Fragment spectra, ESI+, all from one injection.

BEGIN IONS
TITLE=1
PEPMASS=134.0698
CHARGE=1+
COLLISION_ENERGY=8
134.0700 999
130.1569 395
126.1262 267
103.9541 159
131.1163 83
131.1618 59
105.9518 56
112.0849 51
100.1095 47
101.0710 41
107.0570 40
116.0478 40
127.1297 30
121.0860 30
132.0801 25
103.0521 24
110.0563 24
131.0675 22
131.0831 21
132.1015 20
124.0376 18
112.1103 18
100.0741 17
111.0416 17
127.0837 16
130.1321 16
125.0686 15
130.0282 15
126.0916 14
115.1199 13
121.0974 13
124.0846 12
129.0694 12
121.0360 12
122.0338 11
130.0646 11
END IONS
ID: Fragments with one fitting formula: 101.0710 C4H9N2O+. Observed at 0.4 min.

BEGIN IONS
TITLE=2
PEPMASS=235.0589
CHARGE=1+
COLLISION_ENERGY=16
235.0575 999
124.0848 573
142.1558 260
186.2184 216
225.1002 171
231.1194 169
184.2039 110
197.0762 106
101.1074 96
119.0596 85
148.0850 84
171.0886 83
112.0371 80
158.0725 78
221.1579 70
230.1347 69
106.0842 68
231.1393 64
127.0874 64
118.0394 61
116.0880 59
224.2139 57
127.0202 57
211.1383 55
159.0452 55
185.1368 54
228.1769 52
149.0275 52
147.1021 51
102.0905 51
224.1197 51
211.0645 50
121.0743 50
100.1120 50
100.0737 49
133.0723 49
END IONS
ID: Fragments with one fitting formula: 119.0596 C7H7N2+. Observed at 0.5 min.

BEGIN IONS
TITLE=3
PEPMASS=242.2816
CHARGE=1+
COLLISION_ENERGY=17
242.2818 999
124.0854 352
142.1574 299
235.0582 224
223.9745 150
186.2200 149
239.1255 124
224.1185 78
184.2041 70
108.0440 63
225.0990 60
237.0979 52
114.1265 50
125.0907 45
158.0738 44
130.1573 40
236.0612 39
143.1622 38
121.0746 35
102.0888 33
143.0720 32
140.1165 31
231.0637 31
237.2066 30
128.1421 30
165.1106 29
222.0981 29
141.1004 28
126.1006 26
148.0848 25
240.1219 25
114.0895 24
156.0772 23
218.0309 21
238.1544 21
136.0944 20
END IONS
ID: Ion formula probably C16H36N+. Observed at 0.5 min.

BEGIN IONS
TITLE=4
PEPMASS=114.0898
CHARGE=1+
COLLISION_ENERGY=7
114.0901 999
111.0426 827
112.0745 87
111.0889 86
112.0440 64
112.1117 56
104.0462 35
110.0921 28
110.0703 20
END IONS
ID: Ion formula probably C6H12NO+. May be an in-source fragment. Observed at 0.5 min.

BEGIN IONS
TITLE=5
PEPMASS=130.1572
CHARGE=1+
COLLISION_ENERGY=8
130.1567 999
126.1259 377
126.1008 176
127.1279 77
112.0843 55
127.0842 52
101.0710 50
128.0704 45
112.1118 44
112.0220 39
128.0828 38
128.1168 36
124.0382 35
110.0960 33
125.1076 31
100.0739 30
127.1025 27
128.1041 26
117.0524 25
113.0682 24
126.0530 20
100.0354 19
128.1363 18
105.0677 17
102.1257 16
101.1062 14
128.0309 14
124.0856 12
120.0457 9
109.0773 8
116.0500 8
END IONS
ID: No annotation. Observed at 0.5 min.

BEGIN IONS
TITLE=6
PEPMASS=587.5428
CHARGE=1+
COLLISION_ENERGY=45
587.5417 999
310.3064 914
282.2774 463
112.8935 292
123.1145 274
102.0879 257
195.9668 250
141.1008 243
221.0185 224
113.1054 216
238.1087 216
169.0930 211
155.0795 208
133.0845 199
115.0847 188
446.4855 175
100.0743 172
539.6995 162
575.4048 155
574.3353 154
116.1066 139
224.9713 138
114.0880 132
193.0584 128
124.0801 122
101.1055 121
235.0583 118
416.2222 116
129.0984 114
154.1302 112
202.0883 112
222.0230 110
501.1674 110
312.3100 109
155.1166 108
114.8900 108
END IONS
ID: The ion is C36H72N2NaO2+. This ion alone may not settle the call. Observed at 0.5 min.

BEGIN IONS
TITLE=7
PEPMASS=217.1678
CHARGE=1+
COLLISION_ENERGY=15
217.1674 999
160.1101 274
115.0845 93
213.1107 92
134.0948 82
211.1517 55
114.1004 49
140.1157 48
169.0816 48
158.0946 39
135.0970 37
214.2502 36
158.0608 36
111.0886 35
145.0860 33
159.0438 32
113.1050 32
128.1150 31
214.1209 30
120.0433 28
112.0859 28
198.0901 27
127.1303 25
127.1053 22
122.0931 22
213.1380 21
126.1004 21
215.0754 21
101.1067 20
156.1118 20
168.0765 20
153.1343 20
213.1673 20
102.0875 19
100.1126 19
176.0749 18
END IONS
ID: Losses from the precursor: C3H9N to 158.0946. Fragments with one fitting formula: 160.1101 C11H14N+, 158.0946 C11H12N+, 134.0948 C9H12N+, 101.1067 C5H13N2+. Observed at 0.5 min.

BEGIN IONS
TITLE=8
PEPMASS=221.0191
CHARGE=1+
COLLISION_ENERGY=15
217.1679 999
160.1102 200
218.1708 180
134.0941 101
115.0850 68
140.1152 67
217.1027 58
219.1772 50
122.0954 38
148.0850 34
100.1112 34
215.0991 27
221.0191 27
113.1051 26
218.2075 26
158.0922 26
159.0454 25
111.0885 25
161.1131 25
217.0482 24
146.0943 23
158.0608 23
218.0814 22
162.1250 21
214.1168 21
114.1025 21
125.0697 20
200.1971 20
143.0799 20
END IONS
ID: Unassigned. Observed at 0.6 min.

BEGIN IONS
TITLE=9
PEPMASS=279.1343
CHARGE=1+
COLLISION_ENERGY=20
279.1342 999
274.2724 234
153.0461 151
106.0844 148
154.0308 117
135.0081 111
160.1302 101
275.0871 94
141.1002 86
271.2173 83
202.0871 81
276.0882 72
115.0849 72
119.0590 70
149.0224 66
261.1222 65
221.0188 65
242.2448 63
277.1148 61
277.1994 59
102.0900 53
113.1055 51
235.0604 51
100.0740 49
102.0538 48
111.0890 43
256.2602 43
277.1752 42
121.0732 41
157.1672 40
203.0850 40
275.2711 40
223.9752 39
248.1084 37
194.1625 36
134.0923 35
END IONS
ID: Fragments with one fitting formula: 119.0590 C7H7N2+, 115.0849 C5H11N2O+, 113.1055 C6H13N2+, 102.0538 C4H8NO2+. Observed at 0.6 min.

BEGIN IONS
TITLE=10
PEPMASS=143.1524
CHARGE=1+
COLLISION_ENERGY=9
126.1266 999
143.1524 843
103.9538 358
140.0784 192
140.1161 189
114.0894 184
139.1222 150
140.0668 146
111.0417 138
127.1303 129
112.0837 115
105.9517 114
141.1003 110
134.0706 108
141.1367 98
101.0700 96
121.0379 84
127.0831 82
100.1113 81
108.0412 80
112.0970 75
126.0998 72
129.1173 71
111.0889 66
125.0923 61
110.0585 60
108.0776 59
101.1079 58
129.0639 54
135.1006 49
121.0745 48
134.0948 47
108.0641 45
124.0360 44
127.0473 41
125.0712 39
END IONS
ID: Losses from the precursor: NH3 to 126.1266. Fragments with one fitting formula: 141.1367 C8H17N2+, 126.1266 C8H16N+, 100.1113 C6H14N+. Observed at 0.6 min.

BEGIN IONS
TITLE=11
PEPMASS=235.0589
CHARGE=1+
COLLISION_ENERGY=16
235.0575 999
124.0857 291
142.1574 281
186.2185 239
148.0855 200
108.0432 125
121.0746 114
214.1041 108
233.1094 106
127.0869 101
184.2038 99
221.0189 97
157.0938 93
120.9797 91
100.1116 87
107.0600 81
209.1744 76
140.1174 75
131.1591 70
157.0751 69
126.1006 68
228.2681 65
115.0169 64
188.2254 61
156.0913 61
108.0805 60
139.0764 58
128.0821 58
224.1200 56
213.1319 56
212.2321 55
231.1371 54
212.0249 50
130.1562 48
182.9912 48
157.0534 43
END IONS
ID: Fragments with one fitting formula: 126.1006 C6H12N3+, 124.0857 C6H10N3+. Observed at 0.6 min.

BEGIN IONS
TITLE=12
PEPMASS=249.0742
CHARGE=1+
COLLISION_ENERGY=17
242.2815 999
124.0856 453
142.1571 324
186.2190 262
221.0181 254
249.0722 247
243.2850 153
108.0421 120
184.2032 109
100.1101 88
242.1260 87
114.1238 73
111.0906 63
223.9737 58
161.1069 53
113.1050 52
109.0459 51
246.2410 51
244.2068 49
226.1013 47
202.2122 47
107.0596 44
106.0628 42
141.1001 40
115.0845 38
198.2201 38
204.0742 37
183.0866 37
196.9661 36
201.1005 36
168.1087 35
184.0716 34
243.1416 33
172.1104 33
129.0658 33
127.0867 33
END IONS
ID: Fragments with one fitting formula: 124.0856 C6H10N3+, 111.0906 C6H11N2+. Observed at 0.6 min.

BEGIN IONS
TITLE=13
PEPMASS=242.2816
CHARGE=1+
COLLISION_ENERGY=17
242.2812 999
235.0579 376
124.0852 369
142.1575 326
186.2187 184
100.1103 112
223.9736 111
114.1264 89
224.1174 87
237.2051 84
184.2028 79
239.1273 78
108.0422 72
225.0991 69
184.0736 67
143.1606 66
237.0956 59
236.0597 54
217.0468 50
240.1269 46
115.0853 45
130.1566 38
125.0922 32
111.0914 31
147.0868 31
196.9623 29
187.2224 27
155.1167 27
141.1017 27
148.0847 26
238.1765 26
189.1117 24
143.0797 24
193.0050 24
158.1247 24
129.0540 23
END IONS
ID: Ion formula probably C16H36N+. Observed at 0.6 min.

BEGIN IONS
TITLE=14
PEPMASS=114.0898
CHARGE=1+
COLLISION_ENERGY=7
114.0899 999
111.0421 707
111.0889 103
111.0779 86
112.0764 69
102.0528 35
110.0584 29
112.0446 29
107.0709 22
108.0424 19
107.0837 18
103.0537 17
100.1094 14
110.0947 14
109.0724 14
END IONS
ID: Ion formula probably C6H12NO+. May be an in-source fragment. Observed at 0.6 min.

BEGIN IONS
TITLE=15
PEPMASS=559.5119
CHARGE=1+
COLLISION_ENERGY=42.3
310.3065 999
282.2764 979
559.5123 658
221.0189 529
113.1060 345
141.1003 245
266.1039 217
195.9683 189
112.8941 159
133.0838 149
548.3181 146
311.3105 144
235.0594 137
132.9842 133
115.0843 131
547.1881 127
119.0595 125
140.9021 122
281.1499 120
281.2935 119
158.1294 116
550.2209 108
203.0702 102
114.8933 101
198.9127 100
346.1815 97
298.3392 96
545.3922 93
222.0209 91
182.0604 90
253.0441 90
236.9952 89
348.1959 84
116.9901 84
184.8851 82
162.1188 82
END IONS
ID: The ion is C34H68N2NaO2+. This ion alone may not settle the call. Observed at 0.7 min.

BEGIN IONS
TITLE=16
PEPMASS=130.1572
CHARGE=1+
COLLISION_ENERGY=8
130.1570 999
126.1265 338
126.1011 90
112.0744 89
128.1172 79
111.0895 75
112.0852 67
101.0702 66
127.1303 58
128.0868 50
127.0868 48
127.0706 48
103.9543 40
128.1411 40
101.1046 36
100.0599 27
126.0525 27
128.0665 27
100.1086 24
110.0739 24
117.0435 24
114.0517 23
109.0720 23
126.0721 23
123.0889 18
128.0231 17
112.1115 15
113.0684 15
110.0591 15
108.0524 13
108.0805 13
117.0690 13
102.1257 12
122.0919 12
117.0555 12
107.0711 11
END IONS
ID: Unassigned. Observed at 0.7 min.

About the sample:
Organism or sample type: Homo sapiens
MS platform: Agilent 6550 QTOF
Method: HILIC positive mode
Material: follicular fluid
Sample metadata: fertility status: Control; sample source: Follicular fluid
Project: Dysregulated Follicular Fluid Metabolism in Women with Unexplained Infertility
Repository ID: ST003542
